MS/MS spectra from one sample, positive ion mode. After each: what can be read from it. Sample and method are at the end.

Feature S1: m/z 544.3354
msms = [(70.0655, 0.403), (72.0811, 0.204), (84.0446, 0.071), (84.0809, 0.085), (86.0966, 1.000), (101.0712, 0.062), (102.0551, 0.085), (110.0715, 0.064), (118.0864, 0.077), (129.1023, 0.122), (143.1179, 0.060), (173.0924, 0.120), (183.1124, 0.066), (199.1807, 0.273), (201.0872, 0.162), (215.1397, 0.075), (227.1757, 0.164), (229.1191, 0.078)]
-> Fragments: 86.0966 C5H12N+, 70.0655 C4H8N+. C25H46N5O8+; most likely C25H45N5O8 as [M+H]+. No structure assigned. Retention 162 s.

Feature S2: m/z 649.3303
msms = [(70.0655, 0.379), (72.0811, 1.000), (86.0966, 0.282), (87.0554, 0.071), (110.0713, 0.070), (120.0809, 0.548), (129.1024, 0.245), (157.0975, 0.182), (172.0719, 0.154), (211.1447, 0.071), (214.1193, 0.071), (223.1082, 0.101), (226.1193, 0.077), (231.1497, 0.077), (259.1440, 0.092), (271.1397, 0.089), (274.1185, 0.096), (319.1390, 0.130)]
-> Fragment formulas: 120.0809 C8H10N+, 72.0811 C4H10N+, 70.0655 C4H8N+. C29H45N8O9+; most likely C29H44N8O9 as [M+H]+. No structure assigned. Retention 160 s.

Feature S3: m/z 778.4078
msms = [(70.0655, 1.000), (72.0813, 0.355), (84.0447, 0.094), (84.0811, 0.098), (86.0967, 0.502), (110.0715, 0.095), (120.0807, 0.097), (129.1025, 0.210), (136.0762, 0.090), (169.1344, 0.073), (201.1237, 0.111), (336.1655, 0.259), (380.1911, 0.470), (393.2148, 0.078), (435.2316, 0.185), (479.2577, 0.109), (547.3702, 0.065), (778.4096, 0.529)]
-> Small ions: 86.0967 C5H12N+, 72.0813 C4H10N+, 70.0655 C4H8N+. Often a marker: 86.0967 (leucine or isoleucine immonium), 70.0655 (proline immonium); isomers are possible. Retention 165 s.

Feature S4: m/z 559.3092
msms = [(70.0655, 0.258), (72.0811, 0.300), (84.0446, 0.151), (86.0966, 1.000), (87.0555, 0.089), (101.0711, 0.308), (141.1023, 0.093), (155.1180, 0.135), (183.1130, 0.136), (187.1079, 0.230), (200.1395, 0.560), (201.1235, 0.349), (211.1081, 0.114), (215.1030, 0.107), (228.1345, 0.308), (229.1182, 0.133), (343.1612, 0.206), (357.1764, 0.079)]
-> C24H43N6O9+; most likely C24H42N6O9 as [M+H]+. No structure assigned. This scan alone may not settle the call. Retention 159 s.

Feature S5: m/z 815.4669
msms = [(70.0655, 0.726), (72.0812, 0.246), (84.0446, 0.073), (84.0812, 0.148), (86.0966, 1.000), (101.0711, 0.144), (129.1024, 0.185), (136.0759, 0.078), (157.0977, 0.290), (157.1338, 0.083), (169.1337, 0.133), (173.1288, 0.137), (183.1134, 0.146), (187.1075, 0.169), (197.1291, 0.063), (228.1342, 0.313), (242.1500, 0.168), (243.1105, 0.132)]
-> Small ions: 157.0977 C7H13N2O2+, 86.0966 C5H12N+, 70.0655 C4H8N+. Often a marker: 86.0966 (leucine or isoleucine immonium), 70.0655 (proline immonium); isomers are possible. Retention 164 s.

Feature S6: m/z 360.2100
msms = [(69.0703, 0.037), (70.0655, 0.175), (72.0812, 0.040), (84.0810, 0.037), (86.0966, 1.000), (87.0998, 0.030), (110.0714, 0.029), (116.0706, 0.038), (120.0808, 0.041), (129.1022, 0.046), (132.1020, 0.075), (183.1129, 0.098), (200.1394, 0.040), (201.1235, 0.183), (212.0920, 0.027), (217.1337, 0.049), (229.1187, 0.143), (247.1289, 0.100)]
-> Small ions: 132.1020 C6H14NO2+, 86.0966 C5H12N+, 70.0655 C4H8N+. Often a marker: 86.0966 (leucine or isoleucine immonium), 70.0655 (proline immonium); isomers are possible. Retention 155 s.

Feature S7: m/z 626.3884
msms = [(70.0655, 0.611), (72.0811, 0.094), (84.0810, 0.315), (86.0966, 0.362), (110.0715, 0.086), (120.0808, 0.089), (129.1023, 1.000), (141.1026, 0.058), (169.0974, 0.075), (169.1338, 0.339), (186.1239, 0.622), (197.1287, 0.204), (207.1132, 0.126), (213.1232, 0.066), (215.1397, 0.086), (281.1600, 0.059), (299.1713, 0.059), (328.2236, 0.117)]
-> Peaks explained: 186.1239 C8H16N3O2+, 169.1338 C9H17N2O+, 86.0966 C5H12N+, 70.0655 C4H8N+. Ion formula probably C29H52N7O8+. Retention 159 s.

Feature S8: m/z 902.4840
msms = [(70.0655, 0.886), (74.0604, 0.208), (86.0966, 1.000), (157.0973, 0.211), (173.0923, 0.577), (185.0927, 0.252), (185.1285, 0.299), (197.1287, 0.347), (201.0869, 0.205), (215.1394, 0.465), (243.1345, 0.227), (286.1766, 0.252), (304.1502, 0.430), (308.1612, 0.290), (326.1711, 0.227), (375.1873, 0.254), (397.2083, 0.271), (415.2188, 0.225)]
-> Peaks explained: 304.1502 C12H22N3O6+, 215.1394 C10H19N2O3+, 197.1287 C10H17N2O2+, 173.0923 C7H13N2O3+, 86.0966 C5H12N+, 70.0655 C4H8N+. Ion formula probably C39H68N9O15+. Retention 164 s.

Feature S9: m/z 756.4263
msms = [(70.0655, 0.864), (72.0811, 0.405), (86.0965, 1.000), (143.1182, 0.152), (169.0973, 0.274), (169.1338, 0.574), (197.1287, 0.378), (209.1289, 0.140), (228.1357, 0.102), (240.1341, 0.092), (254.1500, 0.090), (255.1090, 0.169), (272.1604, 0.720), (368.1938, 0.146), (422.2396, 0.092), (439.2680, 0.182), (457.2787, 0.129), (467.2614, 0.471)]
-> Small ions: 169.1338 C9H17N2O+, 86.0965 C5H12N+, 70.0655 C4H8N+. Often a marker: 86.0965 (leucine or isoleucine immonium), 70.0655 (proline immonium); isomers are possible. Retention 165 s.

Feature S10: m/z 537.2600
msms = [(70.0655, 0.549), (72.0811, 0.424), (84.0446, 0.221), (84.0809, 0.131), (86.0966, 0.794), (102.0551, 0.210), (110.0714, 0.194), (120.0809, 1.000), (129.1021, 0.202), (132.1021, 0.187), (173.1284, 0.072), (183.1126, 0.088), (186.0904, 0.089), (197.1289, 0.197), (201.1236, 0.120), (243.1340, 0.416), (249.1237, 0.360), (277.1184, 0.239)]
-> Ranked ion formulas (unconfirmed): C30H37N2O7+ (score 0.33, explains 92%). Small ions: 120.0809 C8H10N+, 86.0966 C5H12N+, 70.0655 C4H8N+. Often a marker: 120.0809 (phenylalanine immonium), 86.0966 (leucine or isoleucine immonium), 70.0655 (proline immonium); isomers are possible. Retention 163 s.

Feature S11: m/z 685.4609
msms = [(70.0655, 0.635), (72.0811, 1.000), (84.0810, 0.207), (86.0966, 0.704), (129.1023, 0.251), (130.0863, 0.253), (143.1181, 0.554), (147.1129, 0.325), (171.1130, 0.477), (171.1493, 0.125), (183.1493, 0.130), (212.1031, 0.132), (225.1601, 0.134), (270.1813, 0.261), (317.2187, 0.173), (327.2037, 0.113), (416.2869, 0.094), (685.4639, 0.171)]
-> Peaks explained: 86.0966 C5H12N+, 72.0811 C4H10N+, 70.0655 C4H8N+. C32H61N8O8+; most likely C32H60N8O8 as [M+H]+. No structure assigned. Retention 160 s.

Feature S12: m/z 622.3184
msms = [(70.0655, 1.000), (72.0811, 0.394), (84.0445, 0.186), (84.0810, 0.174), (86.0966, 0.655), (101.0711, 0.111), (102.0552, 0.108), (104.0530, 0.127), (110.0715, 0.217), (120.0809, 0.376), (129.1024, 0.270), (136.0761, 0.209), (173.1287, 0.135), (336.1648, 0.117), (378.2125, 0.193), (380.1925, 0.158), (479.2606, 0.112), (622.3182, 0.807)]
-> Ion formula probably C26H45N7NaO9+. This ion alone may not settle the call. Retention 155 s.

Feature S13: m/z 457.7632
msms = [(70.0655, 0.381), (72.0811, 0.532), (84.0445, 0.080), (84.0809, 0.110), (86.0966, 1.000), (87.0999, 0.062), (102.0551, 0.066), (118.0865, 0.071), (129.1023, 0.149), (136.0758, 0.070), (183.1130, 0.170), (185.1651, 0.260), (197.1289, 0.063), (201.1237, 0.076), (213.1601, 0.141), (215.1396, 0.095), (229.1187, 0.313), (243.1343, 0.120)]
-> Small ions: 86.0966 C5H12N+, 72.0811 C4H10N+, 70.0655 C4H8N+. Often a marker: 86.0966 (leucine or isoleucine immonium), 70.0655 (proline immonium); isomers are possible. Retention 157 s.

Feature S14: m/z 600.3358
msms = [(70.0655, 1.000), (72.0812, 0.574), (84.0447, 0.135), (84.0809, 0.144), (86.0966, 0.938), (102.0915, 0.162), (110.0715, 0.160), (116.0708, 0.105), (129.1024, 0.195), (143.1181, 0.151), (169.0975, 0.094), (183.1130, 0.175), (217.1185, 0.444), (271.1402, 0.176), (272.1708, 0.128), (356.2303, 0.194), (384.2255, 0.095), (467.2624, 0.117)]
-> Small ions: 86.0966 C5H12N+, 72.0812 C4H10N+, 70.0655 C4H8N+. Often a marker: 86.0966 (leucine or isoleucine immonium), 70.0655 (proline immonium); isomers are possible. Retention 155 s.

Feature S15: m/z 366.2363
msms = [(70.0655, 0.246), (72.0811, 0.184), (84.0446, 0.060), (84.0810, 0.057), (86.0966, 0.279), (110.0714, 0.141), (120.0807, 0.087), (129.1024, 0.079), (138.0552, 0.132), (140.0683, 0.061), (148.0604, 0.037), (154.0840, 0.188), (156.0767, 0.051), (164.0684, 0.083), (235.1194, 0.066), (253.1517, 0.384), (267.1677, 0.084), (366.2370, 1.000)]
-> Assigned ions: 253.1517 C11H22N2NaO3+, 86.0966 C5H12N+. C17H33N3NaO4+; most likely C17H33N3O4 as [M+Na]+. No structure assigned. Retention 161 s.

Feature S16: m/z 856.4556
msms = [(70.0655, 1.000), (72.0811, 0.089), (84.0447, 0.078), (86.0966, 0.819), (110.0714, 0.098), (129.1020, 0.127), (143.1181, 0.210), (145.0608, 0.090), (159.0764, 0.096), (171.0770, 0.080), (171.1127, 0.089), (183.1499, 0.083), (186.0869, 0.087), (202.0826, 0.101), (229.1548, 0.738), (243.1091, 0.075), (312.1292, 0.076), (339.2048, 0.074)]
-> C36H62N11O13+; most likely C36H61N11O13 as [M+H]+. No structure assigned. This scan alone may not settle the call. Retention 162 s.

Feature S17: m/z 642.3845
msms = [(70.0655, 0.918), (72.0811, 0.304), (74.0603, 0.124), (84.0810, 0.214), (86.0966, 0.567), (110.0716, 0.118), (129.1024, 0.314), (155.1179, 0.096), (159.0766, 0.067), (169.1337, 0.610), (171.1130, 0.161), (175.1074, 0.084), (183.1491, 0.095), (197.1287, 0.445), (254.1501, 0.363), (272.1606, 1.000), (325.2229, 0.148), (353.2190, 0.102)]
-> Ion formula probably C29H52N7O9+. The call may need more than this one scan. Retention 154 s.

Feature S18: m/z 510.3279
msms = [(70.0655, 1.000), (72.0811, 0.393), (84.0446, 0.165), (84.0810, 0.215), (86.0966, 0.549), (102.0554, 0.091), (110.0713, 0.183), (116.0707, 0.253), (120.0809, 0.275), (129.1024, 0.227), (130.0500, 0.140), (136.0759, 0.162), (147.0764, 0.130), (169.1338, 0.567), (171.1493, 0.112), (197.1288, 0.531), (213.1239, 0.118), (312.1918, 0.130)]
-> C25H44N5O6+; most likely C25H43N5O6 as [M+H]+. No structure assigned. This ion alone may not settle the call. Retention 161 s.

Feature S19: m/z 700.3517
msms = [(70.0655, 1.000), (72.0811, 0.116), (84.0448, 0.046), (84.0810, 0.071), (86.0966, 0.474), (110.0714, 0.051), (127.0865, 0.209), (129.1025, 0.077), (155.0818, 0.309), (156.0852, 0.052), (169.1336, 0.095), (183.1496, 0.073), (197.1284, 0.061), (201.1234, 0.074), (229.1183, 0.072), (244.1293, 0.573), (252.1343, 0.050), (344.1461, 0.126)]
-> Ion formula probably C30H50N7O12+. Retention 161 s.

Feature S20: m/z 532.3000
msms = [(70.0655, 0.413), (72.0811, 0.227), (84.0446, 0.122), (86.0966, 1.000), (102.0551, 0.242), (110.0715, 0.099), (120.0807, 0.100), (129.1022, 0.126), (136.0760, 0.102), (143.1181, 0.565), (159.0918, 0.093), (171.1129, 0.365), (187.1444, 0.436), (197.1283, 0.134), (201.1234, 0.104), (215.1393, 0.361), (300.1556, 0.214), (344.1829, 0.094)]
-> Fragments: 143.1181 C7H15N2O+, 86.0966 C5H12N+. Ion formula probably C23H42N5O9+. Retention 158 s.

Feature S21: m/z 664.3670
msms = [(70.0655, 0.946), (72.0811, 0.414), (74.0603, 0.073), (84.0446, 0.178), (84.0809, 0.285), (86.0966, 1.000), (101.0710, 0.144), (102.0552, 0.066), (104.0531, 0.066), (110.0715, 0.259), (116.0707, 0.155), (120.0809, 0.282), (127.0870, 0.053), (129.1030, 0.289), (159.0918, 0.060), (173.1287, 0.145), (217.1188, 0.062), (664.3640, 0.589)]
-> C31H50N7O9+; most likely C31H49N7O9 as [M+H]+. No structure assigned. This scan alone may not settle the call. Retention 154 s.

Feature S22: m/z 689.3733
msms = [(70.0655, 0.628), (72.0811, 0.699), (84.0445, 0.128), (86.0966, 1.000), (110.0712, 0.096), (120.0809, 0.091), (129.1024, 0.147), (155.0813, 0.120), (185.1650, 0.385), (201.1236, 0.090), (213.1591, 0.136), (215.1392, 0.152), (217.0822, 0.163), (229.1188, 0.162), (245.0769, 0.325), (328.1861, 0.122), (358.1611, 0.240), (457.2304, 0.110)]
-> Main product ions: 86.0966 C5H12N+, 72.0811 C4H10N+. Ion formula probably C30H53N6O12+. Retention 163 s.

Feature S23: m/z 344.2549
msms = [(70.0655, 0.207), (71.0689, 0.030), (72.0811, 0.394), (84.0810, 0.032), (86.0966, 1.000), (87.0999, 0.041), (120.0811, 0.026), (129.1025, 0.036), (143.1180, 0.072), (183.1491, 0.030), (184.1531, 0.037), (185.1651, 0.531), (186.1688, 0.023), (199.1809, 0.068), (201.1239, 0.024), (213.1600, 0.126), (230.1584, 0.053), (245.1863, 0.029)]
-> Fragment formulas: 213.1600 C11H21N2O2+, 185.1651 C10H21N2O+, 143.1180 C7H15N2O+, 86.0966 C5H12N+, 72.0811 C4H10N+, 70.0655 C4H8N+. [M+H]+ of C17H33N3O4; a weak lead is Val-Leu-Ile, CCC(C)C(NC(=O)C(CC(C)C)NC(=O)C(N)C(C)C)C(=O)O or something close to it. Retention 162 s.
Chance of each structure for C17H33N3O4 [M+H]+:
  0.06 Val-Ile-Ile, CCC(C)C(NC(=O)C(NC(=O)C(N)C(C)C)C(C)CC)C(=O)O
  0.04 Val-Ile-Leu, CCC(C)C(NC(=O)C(N)C(C)C)C(=O)NC(CC(C)C)C(=O)O
  0.03 Val-Leu-Ile, CCC(C)C(NC(=O)C(CC(C)C)NC(=O)C(N)C(C)C)C(=O)O
  0.87 something else

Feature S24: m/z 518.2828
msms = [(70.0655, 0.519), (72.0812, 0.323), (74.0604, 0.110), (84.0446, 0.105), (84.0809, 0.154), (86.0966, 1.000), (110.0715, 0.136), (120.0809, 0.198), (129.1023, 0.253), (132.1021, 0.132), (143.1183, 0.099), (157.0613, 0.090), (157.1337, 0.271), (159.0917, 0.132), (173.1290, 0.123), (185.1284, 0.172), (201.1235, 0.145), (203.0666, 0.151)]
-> C22H40N5O9+; most likely C22H39N5O9 as [M+H]+. No structure assigned. This scan alone may not settle the call. Retention 155 s.

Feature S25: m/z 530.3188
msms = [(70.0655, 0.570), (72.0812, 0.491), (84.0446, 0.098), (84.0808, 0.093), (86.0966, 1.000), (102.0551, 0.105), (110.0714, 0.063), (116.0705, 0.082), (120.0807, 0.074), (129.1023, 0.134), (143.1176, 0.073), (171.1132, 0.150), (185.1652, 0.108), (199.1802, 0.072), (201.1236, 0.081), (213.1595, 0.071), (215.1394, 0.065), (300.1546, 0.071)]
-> C24H44N5O8+; most likely C24H43N5O8 as [M+H]+. No structure assigned. This scan alone may not settle the call. Retention 167 s.

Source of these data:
Organism or sample type: Mus musculus
Mass spectrometer: Q Exactive
Run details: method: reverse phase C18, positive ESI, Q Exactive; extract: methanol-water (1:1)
Project: ABX 3D Mouse Plates 1-16
